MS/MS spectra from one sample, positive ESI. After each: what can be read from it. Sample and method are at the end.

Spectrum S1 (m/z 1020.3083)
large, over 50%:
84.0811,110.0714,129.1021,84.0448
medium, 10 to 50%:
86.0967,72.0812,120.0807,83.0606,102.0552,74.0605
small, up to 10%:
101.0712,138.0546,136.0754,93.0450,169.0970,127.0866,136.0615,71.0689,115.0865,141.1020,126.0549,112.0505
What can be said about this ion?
Fragments with one fitting formula: 127.0866 C6H11N2O+, 120.0807 C8H10N+, 115.0865 C5H11N2O+, 112.0505 C4H6N3O+, 110.0714 C5H8N3+, 102.0552 C4H8NO2+, 101.0712 C4H9N2O+, 93.0450 C5H5N2+, 86.0967 C5H12N+, 84.0811 C5H10N+, 84.0448 C4H6NO+, 83.0606 C4H7N2+, 74.0605 C3H8NO+, 72.0812 C4H10N+. RT 1.0 min.

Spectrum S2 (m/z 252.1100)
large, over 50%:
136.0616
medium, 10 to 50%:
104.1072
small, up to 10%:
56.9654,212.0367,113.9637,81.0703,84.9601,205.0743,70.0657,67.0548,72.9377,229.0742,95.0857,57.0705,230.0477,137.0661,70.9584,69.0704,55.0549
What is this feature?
Fragments with one fitting formula: 104.1072 C5H14NO+, 81.0703 C6H9+. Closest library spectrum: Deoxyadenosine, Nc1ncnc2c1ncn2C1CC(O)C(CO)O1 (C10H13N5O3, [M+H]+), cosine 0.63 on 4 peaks; too weak to name it. RT 1.0 min.

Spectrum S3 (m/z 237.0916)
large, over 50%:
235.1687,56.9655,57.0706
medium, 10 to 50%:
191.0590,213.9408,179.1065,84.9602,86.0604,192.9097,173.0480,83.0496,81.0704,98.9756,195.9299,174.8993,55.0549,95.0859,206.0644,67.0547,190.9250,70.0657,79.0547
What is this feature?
Fragments with one fitting formula: 95.0859 C7H11+, 86.0604 C4H8NO+, 83.0496 C5H7O+, 81.0704 C6H9+, 79.0547 C6H7+, 70.0657 C4H8N+, 67.0547 C5H7+, 57.0706 C4H9+, 55.0549 C4H7+. RT 1.0 min.

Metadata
Mass spectrometer: Q Exactive Plus
Study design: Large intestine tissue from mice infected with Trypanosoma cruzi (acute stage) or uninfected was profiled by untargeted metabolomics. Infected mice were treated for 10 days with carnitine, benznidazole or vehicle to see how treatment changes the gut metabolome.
Run type: standard
Method: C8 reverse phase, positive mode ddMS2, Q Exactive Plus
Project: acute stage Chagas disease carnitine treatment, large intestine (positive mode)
